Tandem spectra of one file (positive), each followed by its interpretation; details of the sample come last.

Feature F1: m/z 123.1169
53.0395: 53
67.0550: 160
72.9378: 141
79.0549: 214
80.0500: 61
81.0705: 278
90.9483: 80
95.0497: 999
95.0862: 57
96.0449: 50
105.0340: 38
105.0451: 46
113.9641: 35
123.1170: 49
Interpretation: Mass differences fit C3H6 to 81.0705, C4H8 to 67.0550. Peaks explained: 95.0862 C7H11+, 81.0705 C6H9+, 79.0549 C6H7+, 67.0550 C5H7+, 53.0395 C4H5+. Tentative composition C9H15+. Eluted at 0.2 min.

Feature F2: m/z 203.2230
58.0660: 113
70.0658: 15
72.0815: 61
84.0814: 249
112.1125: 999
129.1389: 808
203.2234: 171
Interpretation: Fragment formulas: 129.1389 C7H17N2+, 84.0814 C5H10N+. Ion formula C10H27N4+; adduct and structure open. Eluted at 0.3 min.

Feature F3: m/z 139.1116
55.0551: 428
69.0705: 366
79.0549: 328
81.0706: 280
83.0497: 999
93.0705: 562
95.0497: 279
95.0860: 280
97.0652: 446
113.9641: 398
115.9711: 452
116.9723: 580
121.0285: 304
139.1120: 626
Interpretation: Mass differences fit C3H6 to 97.0652, C2H6O to 93.0705, C4H8 to 83.0497. Small ions: 97.0652 C6H9O+, 93.0705 C7H9+, 83.0497 C5H7O+, 69.0705 C5H9+, 55.0551 C4H7+. Eluted at 0.2 min.

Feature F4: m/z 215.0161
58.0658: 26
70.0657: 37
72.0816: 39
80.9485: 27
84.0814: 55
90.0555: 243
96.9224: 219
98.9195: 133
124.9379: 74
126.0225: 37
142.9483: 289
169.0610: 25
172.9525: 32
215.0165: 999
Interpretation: Unassigned. Eluted at 0.3 min.

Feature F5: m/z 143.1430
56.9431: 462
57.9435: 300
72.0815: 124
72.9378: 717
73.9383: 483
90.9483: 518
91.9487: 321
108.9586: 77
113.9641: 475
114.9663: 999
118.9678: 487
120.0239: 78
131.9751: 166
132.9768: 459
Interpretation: Reads as inorganic or metal-containing ion. Eluted at 0.2 min.

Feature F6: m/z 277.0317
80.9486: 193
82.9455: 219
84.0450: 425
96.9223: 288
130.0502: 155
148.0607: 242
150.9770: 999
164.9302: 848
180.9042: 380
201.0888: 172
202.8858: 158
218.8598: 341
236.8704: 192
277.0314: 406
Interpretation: Reads as inorganic or metal-containing ion. Eluted at 0.3 min.

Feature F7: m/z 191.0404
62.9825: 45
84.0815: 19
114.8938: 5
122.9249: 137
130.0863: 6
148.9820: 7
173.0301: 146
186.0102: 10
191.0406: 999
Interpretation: Mass differences fit H2O to 173.0301. Eluted at 0.3 min.

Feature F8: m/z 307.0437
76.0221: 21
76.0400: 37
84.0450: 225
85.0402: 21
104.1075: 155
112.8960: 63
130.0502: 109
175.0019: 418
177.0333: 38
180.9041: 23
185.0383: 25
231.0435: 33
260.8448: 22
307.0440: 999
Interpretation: Mass differences fit C5H8O4 to 175.0019. Small ions: 130.0502 C5H8NO3+, 104.1075 C5H14NO+, 85.0402 C3H5N2O+, 84.0450 C4H6NO+, 76.0400 C2H6NO2+. Eluted at 0.3 min.

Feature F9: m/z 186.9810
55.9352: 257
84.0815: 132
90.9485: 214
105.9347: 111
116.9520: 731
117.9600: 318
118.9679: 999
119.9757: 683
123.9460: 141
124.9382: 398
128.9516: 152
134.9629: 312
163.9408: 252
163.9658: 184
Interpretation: Reads as inorganic or metal-containing ion. Eluted at 0.2 min.

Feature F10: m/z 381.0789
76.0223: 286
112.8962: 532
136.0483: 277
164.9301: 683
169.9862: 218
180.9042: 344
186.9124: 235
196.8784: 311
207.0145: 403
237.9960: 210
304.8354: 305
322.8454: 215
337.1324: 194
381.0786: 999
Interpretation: Reads as inorganic or metal-containing ion. Eluted at 0.3 min.

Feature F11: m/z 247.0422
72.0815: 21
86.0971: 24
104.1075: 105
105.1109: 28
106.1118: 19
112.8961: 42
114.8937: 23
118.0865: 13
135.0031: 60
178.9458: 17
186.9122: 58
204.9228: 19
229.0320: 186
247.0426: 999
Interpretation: Mass differences fit H2O to 229.0320. Eluted at 0.3 min.

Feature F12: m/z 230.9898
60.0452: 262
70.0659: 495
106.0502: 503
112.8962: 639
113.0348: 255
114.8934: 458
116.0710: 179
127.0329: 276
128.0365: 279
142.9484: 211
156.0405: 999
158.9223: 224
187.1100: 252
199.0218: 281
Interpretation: No annotation. Eluted at 0.3 min.

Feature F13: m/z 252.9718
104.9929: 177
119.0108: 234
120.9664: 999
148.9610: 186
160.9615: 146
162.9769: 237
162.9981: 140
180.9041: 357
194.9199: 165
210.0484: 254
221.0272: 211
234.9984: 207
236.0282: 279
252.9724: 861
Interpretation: Unknown. Eluted at 0.3 min.

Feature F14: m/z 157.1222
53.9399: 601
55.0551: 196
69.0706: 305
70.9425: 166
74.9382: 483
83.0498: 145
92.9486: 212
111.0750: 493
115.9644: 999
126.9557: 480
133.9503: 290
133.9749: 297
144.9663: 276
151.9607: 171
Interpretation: Ion C9H17O2+, likely [M+H]+ of C9H16O2; structure open. Much of the strong signal is not assigned to this ion. Eluted at 0.2 min.

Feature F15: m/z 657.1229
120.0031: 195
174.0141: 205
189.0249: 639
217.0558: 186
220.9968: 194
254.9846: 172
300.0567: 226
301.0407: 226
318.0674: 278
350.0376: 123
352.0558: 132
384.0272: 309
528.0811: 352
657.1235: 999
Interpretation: Candidate ion formulas, none certain: C26H29N2O16S+ 0.13. Eluted at 0.4 min.

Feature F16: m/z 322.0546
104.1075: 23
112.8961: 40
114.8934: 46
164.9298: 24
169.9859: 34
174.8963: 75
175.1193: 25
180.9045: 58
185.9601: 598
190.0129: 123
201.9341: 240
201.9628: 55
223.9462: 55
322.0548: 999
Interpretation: Reads as inorganic or metal-containing ion. Eluted at 0.3 min.

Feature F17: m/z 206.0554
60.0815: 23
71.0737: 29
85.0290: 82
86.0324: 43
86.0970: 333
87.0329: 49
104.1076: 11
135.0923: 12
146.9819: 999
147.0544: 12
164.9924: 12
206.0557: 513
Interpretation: Mass differences fit C3H9N to 146.9819. Fragments: 146.9819 C2H5NaO4P+, 86.0970 C5H12N+. [M+Na]+ of C5H14NO4P, probably Phosphocholine, C[N+](C)(C)CCOP(=O)([O-])O. Likely class: Organic phosphoric acids and derivatives. Eluted at 0.3 min.
Structure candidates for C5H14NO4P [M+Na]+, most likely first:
  Phosphocholine, C[N+](C)(C)CCOP(=O)([O-])O: 0.90
  none of these: 0.10

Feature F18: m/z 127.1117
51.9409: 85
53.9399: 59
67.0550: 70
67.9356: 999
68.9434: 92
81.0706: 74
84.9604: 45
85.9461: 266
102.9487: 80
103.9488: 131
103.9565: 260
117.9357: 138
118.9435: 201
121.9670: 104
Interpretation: Fragments: 81.0706 C6H9+, 67.0550 C5H7+. Tentative composition C8H15O+. Much of the strong signal is not assigned to this ion. Eluted at 0.2 min.

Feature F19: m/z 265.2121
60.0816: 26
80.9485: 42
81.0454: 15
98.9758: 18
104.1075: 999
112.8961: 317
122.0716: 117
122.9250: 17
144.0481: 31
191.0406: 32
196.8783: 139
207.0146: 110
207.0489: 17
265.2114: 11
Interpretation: Tentative composition C15H30NaO2+. This ion alone may not settle the call. Much of the strong signal is not assigned to this ion. Eluted at 0.3 min.

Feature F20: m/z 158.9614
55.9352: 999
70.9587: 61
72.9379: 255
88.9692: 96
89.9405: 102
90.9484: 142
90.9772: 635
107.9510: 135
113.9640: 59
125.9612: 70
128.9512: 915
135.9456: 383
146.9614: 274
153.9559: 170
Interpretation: Reads as inorganic or metal-containing ion. Eluted at 0.2 min.

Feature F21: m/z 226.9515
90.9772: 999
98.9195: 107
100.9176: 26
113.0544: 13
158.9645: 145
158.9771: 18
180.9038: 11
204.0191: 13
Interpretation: Probably not a sample metabolite as such: salt cluster ion, C3HO4F3Na3+. Eluted at 0.3 min.

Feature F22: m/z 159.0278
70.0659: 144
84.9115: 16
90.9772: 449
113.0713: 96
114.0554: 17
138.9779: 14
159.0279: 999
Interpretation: Unknown. Eluted at 0.3 min.

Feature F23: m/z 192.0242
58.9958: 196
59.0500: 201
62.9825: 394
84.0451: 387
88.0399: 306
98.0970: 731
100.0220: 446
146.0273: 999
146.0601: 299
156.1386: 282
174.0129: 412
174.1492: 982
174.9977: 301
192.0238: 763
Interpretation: Mass differences fit NH3 to 174.9977, C5H7NO3 to 62.9825. Eluted at 0.4 min.

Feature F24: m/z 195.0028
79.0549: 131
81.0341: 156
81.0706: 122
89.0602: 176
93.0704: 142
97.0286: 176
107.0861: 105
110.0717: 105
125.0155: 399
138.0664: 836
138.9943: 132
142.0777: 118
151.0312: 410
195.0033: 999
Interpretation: Not annotated. Eluted at 0.4 min.

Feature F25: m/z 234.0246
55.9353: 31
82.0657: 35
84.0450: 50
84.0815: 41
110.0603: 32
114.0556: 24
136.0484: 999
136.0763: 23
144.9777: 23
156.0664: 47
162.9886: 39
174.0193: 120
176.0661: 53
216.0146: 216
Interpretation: Mass differences fit H2O to 216.0146, H3PO4 to 136.0484. Fragments: 216.0146 C4H8N3NaO4P+, 136.0484 C4H7N3NaO+, 84.0450 C4H6NO+. [M+Na]+ of C4H10N3O5P, probably Phosphocreatine, CN(CC(=O)O)C(=N)NP(=O)(O)O. Likely class: Carboxylic acids and derivatives. Eluted at 0.4 min.
Structure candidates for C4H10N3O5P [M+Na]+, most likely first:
  Phosphocreatine, CN(CC(=O)O)C(=N)NP(=O)(O)O: 0.72
  CC(NC(=N)NP(=O)(O)O)C(=O)O (in silico): 0.04
  none of these: 0.24

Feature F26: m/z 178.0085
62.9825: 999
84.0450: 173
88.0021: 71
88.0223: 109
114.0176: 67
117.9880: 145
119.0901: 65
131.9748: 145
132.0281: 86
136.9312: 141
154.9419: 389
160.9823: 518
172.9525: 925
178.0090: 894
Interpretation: Reads as inorganic or metal-containing ion. A better scan would help confirm this. Eluted at 0.4 min.

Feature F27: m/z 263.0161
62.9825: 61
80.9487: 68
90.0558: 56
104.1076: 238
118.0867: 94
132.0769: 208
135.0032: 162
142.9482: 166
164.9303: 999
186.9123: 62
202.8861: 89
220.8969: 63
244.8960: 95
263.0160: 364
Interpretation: Reads as inorganic or metal-containing ion. A better scan would help confirm this. Eluted at 0.3 min.

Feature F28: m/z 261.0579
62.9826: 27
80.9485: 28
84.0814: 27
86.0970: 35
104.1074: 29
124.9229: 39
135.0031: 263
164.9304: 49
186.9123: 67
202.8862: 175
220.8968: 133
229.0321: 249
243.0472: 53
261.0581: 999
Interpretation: Mass differences fit CH4O to 229.0321. Eluted at 0.3 min.

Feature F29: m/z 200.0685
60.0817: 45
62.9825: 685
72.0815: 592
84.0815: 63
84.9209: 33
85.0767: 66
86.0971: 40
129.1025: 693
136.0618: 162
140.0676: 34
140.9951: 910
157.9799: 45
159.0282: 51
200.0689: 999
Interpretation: Mass differences fit C3H9N to 140.9951. Tentative composition C7H15KNO3+. This ion alone may not settle the call. Eluted at 0.3 min.

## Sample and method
Organism or sample type: Mus musculus
Mass spectrometer: Q Exactive Plus
Study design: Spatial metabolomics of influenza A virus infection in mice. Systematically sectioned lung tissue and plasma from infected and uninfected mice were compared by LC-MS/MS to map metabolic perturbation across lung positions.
Treatment: influenza A virus infection
Latitude and longitude as deposited: 35.19 N, 97.44 W
Health: influenza
Material: lung tissue
Method: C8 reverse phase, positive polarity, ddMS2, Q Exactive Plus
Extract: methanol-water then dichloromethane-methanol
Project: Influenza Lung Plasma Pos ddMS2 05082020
